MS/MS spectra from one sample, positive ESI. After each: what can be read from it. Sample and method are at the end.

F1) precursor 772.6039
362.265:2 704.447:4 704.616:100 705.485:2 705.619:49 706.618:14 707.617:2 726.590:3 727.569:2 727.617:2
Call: Best ion formula, uncertain: C45H83NNaO7+. This ion alone may not settle the call. (p = 0.65). Observed at 622 s.

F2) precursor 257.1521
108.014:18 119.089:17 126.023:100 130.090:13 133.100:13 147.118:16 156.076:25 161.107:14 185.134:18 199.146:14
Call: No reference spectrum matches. Formula: undetermined. Small ions: 147.118 C11H15+. Observed at 206 s.

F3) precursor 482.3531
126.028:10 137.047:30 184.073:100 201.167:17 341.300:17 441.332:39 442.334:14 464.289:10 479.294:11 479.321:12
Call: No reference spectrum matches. Formula: undetermined. Observed at 453 s.

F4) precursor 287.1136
172.086:67[C10H10N3+] 173.106:47 198.071:10 198.106:23 200.083:14[C11H10N3O+] 216.077:37[C11H10N3O2+] 243.087:100[C12H11N4O2+] 244.100:24 269.104:10[C14H13N4O2+] 287.116:82[C14H15N4O3+ precursor]
Call: Tentatively 10-(2-hydroxyethyl)-7,8-dimethylbenzo[g]pteridine-2,4-dione, Cc1cc2nc3c(=O)[nH]c(=O)nc-3n(CCO)c2cc1C (C14H14N4O3, [M+H]+). Likely class: Pteridines and derivatives. (p = 0.67). Observed at 176 s.
Candidates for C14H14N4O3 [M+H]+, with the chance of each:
- 10-(2-hydroxyethyl)-7,8-dimethylbenzo[g]pteridine-2,4-dione, Cc1cc2nc3c(=O)[nH]c(=O)nc-3n(CCO)c2cc1C 0.67
- not listed 0.33

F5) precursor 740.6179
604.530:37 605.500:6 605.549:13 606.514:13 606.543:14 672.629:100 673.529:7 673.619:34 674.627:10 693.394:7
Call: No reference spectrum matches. Candidate ion formulas, none certain: C47H82NO5+ (score 0.35, explains 68%). Observed at 570 s.

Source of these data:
Source given for the study: animalia
MS platform: maXis
Preparation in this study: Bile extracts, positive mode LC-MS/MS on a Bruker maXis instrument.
Material: bile
Method: positive mode LC-MS/MS, maXis
Study: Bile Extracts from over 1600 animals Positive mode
